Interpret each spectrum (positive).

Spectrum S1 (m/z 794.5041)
86.0964 -> I=14 C5H12N+
105.0698 -> I=6 C8H9+
120.0807 -> I=100 C8H10N+
188.1432 -> I=57 C13H18N+
234.1128 -> I=7 C13H16NO3+
234.1494 -> I=10 C14H20NO2+
256.2273 -> I=9 C15H30NO2+
302.1743 -> I=7 C18H24NO3+
319.2011 -> I=26 C18H27N2O3+
347.1952 -> I=5
386.2685 -> I=5 C24H36NO3+
387.2639 -> I=8 C23H35N2O3+
403.2951 -> I=17 C24H39N2O3+
415.2566 -> I=8
499.3526 -> I=6 C30H47N2O4+
602.4150 -> I=8
630.4124 -> I=5
749.4842 -> I=27 C43H65N4O7+ loss of CH3NO
Result: C44H68N5O8+; most likely C44H64N4O8 as [M+NH4]+. No structure assigned. Retention 7.7 min.

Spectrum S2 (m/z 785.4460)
93.1279 -> I=4
229.0231 -> I=4 C9H6N2NaO4+
372.3443 -> I=5
383.1582 -> I=15
401.8645 -> I=5
453.2756 -> I=6
496.2420 -> I=5
508.3060 -> I=5 C31H42NO5+
525.2964 -> I=6
643.3073 -> I=11 C34H44N4NaO7+ loss of C9H18O
785.4444 -> I=100 precursor
Result: C43H62N4NaO8+; most likely C43H62N4O8 as [M+Na]+. No structure assigned. This ion alone may not settle the call. Retention 7.6 min.

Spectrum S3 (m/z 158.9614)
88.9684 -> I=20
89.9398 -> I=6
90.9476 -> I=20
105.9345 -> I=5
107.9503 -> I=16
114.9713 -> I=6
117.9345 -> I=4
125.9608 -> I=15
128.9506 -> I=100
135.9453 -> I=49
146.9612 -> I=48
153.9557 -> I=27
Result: Reads as inorganic or metal-containing ion. Retention 1.7 min.

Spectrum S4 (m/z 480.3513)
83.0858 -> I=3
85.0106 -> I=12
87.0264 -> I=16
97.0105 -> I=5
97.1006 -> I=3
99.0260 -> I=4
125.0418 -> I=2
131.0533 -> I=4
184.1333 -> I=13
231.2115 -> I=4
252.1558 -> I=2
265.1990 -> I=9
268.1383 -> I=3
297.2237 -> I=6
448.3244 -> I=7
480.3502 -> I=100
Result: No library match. Candidate ion formulas, none certain: C28H50NO3S+ (85% of fragment height). Losses from the precursor: CH4O to 448.3244. Low-mass fragments fit 97.1006 C7H13+, 83.0858 C6H11+. Retention 5.2 min.

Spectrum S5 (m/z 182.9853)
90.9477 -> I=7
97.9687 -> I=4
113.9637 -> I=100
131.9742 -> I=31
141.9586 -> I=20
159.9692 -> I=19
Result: Reads as inorganic or metal-containing ion. Retention 4.2 min.

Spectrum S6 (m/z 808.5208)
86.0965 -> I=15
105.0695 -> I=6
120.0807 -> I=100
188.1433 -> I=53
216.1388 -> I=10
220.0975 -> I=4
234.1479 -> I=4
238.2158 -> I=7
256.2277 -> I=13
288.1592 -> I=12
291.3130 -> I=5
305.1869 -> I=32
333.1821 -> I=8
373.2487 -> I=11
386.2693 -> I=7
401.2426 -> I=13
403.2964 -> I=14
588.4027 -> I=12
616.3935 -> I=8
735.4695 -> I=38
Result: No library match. No formula scored well. Low-mass fragments fit 120.0807 C8H10N+, 105.0695 C8H9+, 86.0965 C5H12N+. Retention 7.5 min.

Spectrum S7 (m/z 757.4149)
115.0938 -> I=5
129.1245 -> I=5
220.8796 -> I=5
253.0433 -> I=5 C8H10N2NaO6+
273.8195 -> I=5
353.8854 -> I=6
383.1580 -> I=14
394.3905 -> I=6
425.2433 -> I=7
496.2424 -> I=8
510.6939 -> I=6
610.3429 -> I=6
618.4918 -> I=6
643.3077 -> I=10 C34H44N4NaO7+ loss of C7H14O
696.6988 -> I=8
745.0020 -> I=7
757.4141 -> I=100 precursor
Result: C41H58N4NaO8+; most likely C41H58N4O8 as [M+Na]+. No structure assigned. This ion alone may not settle the call. Retention 6.6 min.

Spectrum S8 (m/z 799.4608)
142.0627 -> I=2 C8H9NNa+
188.0681 -> I=8 C9H11NNaO2+
222.1097 -> I=3 C10H17NNaO3+
283.1413 -> I=1
306.2042 -> I=2 C16H29NNaO3+
311.1363 -> I=10
369.1782 -> I=4
397.1727 -> I=12
413.1679 -> I=1
453.2715 -> I=6
464.2523 -> I=3
481.2664 -> I=5
510.2563 -> I=8 C26H37N3NaO6+
539.3088 -> I=5
548.3430 -> I=2
594.3521 -> I=3
606.3870 -> I=1 C34H53N3NaO5+ loss of C10H11NO3
652.3953 -> I=3
657.3256 -> I=8 C35H46N4NaO7+ loss of C9H18O
741.4181 -> I=4 C41H58N4NaO7+ loss of C3H6O
771.4674 -> I=1 C43H64N4NaO7+ loss of CO
799.4607 -> I=100 precursor
Result: C44H64N4NaO8+; most likely C44H64N4O8 as [M+Na]+. No structure assigned. This ion alone may not settle the call. Retention 7.7 min.

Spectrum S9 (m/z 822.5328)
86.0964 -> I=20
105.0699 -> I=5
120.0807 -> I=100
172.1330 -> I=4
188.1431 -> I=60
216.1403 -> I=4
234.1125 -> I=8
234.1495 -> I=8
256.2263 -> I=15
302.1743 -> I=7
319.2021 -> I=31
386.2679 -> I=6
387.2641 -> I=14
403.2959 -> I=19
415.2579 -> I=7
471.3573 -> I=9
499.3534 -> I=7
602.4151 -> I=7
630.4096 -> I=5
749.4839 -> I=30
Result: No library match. No formula scored well. Low-mass fragments fit 120.0807 C8H10N+, 86.0964 C5H12N+. Retention 7.7 min.

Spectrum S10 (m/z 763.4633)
86.0965 -> I=15 C5H12N+
105.0698 -> I=6 C8H9+
120.0807 -> I=100 C8H10N+
188.1432 -> I=56 C13H18N+
216.1381 -> I=5 C14H18NO+
220.0968 -> I=6 C12H14NO3+
234.1485 -> I=7 C14H20NO2+
256.2270 -> I=10 C15H30NO2+
288.1591 -> I=9 C17H22NO3+
305.1859 -> I=28 C17H25N2O3+
333.1812 -> I=5 C18H25N2O4+
373.2482 -> I=13 C22H33N2O3+
386.2701 -> I=5 C24H36NO3+
401.2435 -> I=11 C23H33N2O4+
403.2951 -> I=14 C24H39N2O3+
499.3531 -> I=5 C30H47N2O4+
735.4681 -> I=24 C42H63N4O7+ loss of CO
Result: C43H63N4O8+; most likely C43H62N4O8 as [M+H]+. No structure assigned. Class: Peptidomimetics. Retention 7.5 min.

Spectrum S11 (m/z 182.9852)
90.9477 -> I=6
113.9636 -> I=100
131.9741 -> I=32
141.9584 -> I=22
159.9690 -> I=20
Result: Reads as inorganic or metal-containing ion. Retention 0.5 min.

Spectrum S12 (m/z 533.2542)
233.0590 -> I=4 C16H9O2+
321.6656 -> I=4
487.2501 -> I=6 C32H31N4O+ loss of CH2O2
500.2190 -> I=12 C32H28N4O2+•
515.2430 -> I=100 C33H31N4O2+ loss of H2O
533.2543 -> I=87 precursor
Result: C33H33N4O3+; most likely C33H32N4O3 as [M+H]+. No structure assigned. Retention 7.6 min.

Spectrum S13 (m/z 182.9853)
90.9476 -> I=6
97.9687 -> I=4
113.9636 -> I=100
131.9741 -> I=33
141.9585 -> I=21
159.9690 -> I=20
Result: Reads as inorganic or metal-containing ion. Retention 1.1 min.

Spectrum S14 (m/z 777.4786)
86.0964 -> I=14 C5H12N+
105.0698 -> I=7 C8H9+
120.0806 -> I=100 C8H10N+
188.1431 -> I=59 C13H18N+
216.1382 -> I=4 C14H18NO+
234.1122 -> I=5 C13H16NO3+
234.1487 -> I=8 C14H20NO2+
256.2268 -> I=10 C15H30NO2+
302.1749 -> I=7 C18H24NO3+
319.2013 -> I=22 C18H27N2O3+
386.2686 -> I=5 C24H36NO3+
387.2638 -> I=10 C23H35N2O3+
403.2950 -> I=15 C24H39N2O3+
415.2586 -> I=9 C24H35N2O4+
471.3576 -> I=4 C29H47N2O3+
499.3534 -> I=5 C30H47N2O4+
749.4835 -> I=19 C43H65N4O7+ loss of CO
Result: C44H65N4O8+; most likely C44H64N4O8 as [M+H]+. No structure assigned. Class: Peptidomimetics. Retention 7.7 min.

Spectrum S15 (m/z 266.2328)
97.1011 -> I=11 C7H13+ loss of C6H19NO4
115.1118 -> I=100 C7H15O+ loss of C6H17NO3
117.0910 -> I=47 C6H13O2+ loss of C7H19NO2
173.1536 -> I=95 C10H21O2+ loss of C3H11NO2
244.0683 -> I=4
249.2059 -> I=60 C13H29O4+ loss of NH3
Result: Likely Tri(propylene glycol) butyl ether, CCCCOCC(C)OCC(C)OCC(C)O (C13H28O4, [M+NH4]+). Retention 3.8 min.
Ranked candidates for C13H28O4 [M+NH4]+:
  Tri(propylene glycol) butyl ether, CCCCOCC(C)OCC(C)OCC(C)O 0.71
  3-[3-(3-butoxypropoxy)propoxy]propan-1-ol, CCCCOCCCOCCCOCCCO 0.08
  none of these 0.21

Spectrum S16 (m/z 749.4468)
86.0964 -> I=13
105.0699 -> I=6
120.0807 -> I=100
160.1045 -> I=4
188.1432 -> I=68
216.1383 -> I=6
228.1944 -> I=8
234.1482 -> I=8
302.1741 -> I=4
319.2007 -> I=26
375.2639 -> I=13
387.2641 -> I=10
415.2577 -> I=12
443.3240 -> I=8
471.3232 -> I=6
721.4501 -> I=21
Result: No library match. No formula scored well. Losses from the precursor: CO to 721.4501. Low-mass fragments fit 120.0807 C8H10N+, 105.0699 C8H9+, 86.0964 C5H12N+. Retention 6.9 min.

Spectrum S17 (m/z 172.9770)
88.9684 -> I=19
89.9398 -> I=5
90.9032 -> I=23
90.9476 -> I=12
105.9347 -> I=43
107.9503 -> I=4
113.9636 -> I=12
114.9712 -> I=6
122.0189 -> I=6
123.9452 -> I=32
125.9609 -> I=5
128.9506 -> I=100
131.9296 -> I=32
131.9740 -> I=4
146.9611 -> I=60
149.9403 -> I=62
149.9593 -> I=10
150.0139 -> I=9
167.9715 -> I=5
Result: Reads as inorganic or metal-containing ion. Retention 0.5 min.

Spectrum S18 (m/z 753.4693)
93.0698 -> I=5 C7H9+
105.0697 -> I=5 C8H9+
119.0854 -> I=10 C9H11+
133.1009 -> I=6 C10H13+
145.1007 -> I=8 C11H13+
157.1018 -> I=6 C12H13+
159.1171 -> I=7 C12H15+
175.1479 -> I=5 C13H19+
187.0574 -> I=100 C6H12NaO5+
589.3975 -> I=20
753.4675 -> I=15 precursor
Result: C46H66NaO7+; most likely C46H66O7 as [M+Na]+. No structure assigned. Retention 6.9 min.
Ranked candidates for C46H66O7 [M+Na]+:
  Myxoxanthophyll, CC(C=CC=C(C)C=CC=C(C)C=CC(OC1OC(C)C(O)C(O)C1O)C(C)(C)O)=CC=CC=C(C)C=CC=C(C)C=CC1=C(C)CC(O)CC1(C)C 0.16
  none of these 0.84

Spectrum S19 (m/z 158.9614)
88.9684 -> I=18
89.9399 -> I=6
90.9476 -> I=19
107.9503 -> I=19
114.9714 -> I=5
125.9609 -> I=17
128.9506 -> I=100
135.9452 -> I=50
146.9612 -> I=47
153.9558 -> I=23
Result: Reads as inorganic or metal-containing ion. Retention 0.8 min.

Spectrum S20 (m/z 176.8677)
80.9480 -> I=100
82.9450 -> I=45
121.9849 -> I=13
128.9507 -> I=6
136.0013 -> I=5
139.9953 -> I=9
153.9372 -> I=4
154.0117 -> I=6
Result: Reads as inorganic or metal-containing ion. This scan alone may not settle the call. Retention 0.3 min.

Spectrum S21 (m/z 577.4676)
81.0700 -> I=61 C6H9+
83.0856 -> I=65 C6H11+
85.0648 -> I=5 C5H9O+
85.1012 -> I=17 C6H13+
95.0855 -> I=70 C7H11+
97.1012 -> I=100 C7H13+
109.1012 -> I=49 C8H13+
111.1168 -> I=55 C8H15+
123.1167 -> I=31 C9H15+
125.1324 -> I=24 C9H17+
137.1324 -> I=19 C10H17+
139.1476 -> I=7 C10H19+
151.1483 -> I=8 C11H19+
165.1637 -> I=6 C12H21+
361.3831 -> I=17
379.3932 -> I=61 C26H51O+ loss of C6H14O7
Result: [M+H]+ of C32H64O8; probably CC(O)CCCCCCCCCCCCCCCCCCCCCC(O)CCOC1OC(CO)C(O)C(O)C1O or a near isomer. Retention 6.1 min.
Ranked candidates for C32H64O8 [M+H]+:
  CC(O)CCCCCCCCCCCCCCCCCCCCCC(O)CCOC1OC(CO)C(O)C(O)C1O 0.77
  none of these 0.23

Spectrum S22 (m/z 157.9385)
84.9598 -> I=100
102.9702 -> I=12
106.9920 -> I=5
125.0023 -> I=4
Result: Reads as inorganic or metal-containing ion. Retention 0.3 min.

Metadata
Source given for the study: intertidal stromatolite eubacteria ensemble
Instrument: Q Exactive
Study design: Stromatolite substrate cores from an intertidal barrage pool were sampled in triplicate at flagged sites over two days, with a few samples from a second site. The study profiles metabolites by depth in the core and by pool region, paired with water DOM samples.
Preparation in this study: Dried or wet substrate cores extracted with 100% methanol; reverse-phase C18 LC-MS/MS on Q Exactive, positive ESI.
Run details: extract: methanol (100%); material: stromatolite substrate core; time: day 1; setting: Middle of pool; core depth: middle; method: C18 reverse phase, positive ESI, Q Exactive
Study: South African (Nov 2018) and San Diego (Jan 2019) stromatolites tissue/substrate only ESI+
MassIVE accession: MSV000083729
